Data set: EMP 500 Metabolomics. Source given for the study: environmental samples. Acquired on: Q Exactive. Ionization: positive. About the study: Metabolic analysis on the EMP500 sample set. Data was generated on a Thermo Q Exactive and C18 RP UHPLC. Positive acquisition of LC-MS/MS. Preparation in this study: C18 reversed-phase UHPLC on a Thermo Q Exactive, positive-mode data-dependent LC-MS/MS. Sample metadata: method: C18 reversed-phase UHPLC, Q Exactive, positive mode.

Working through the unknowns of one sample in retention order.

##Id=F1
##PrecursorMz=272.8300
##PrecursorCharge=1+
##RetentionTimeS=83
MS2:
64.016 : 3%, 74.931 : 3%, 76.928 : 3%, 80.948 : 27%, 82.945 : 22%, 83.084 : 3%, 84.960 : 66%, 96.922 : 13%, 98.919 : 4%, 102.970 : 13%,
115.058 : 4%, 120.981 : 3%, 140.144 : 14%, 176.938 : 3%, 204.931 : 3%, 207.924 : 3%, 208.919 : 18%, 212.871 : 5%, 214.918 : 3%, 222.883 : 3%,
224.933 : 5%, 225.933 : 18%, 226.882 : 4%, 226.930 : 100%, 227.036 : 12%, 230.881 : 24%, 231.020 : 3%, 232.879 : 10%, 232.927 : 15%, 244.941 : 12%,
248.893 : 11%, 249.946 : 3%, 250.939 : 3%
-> Reads as inorganic or metal-containing ion.

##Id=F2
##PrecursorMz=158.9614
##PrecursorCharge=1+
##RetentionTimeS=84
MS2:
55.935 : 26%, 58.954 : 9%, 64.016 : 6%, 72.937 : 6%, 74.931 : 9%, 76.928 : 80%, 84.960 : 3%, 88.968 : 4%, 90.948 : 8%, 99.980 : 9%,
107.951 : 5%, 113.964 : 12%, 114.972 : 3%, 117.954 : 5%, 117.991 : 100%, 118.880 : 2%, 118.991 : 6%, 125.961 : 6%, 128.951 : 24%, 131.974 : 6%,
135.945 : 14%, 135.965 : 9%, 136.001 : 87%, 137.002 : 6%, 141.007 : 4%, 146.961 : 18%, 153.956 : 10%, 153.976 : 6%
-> Reads as inorganic or metal-containing ion.

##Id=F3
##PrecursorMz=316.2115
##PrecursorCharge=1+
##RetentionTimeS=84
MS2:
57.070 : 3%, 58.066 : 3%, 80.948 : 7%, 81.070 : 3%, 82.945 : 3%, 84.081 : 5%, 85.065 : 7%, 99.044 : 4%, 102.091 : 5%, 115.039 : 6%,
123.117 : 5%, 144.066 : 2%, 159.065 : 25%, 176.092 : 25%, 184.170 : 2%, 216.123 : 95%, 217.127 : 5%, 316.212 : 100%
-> Tentatively COC(=O)CCC(=O)OCCN1C(C)(C)CC(O)CC1(C)C (C16H29NO5, [M+H]+).
Structure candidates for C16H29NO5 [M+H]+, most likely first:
COC(=O)CCC(=O)OCCN1C(C)(C)CC(O)CC1(C)C: 66%
C=C(CC(=O)OC)OOCCN1C(C)(C)CC(O)CC1(C)C: 6%
COC(=O)CCC(=O)OCCN1C(C)(C)CCC(O)C1(C)C: 3%
something else: 25%
Fragment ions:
84.081: C5H10N+
85.065: C5H9O+
99.044: C5H7O2+
102.091: C5H12NO+
115.039: C5H7O3+
123.117: C9H15+
159.065: C7H11O4+
176.092: C7H14NO4+
216.123: C10H18NO4+
316.212: C16H30NO5+ (precursor)

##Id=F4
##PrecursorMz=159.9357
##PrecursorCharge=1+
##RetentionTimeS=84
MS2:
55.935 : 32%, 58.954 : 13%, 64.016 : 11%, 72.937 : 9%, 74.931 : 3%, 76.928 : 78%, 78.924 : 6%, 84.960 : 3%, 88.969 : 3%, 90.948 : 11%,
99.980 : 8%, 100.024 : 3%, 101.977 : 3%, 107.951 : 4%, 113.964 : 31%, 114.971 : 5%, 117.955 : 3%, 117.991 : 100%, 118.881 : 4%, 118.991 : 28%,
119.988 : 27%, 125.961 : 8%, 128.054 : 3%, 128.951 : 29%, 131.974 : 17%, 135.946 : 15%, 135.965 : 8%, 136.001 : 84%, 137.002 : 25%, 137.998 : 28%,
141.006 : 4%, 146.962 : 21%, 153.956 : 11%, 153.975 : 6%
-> Reads as inorganic or metal-containing ion.

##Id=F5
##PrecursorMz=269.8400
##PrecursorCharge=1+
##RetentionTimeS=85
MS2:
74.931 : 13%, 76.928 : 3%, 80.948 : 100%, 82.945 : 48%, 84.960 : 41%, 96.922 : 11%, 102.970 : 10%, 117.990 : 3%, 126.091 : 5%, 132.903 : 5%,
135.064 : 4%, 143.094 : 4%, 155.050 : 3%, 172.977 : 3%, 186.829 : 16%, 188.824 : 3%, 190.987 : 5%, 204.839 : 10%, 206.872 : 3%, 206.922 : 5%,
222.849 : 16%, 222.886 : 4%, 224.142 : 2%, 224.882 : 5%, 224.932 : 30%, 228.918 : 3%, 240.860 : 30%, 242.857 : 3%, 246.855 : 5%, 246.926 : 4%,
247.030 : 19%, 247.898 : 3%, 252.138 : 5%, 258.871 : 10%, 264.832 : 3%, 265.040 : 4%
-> Reads as inorganic or metal-containing ion.

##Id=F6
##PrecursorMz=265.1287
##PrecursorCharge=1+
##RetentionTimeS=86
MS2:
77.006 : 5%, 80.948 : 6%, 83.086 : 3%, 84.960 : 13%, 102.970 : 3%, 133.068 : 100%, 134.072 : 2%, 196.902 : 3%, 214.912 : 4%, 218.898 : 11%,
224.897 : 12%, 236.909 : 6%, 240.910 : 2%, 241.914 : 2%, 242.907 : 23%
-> The ion is C11H21O7+. A better scan would help confirm this. Some main peaks are unassigned, so the spectrum may be mixed.

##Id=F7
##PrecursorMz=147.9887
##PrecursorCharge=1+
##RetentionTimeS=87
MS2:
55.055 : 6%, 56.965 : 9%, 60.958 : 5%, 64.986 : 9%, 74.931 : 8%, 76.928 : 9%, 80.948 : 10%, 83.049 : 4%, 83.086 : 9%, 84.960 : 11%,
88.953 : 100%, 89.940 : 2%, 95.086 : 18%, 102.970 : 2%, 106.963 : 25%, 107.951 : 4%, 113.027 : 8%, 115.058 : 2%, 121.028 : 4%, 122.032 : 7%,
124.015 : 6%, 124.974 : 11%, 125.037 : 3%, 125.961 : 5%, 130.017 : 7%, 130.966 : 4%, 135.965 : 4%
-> Reads as inorganic or metal-containing ion.

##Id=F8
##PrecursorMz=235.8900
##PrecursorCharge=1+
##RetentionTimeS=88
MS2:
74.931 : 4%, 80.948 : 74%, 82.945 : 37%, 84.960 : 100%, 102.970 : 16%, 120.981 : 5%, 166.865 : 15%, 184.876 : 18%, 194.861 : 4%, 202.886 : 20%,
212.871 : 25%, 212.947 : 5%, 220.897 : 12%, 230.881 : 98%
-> Reads as inorganic or metal-containing ion.
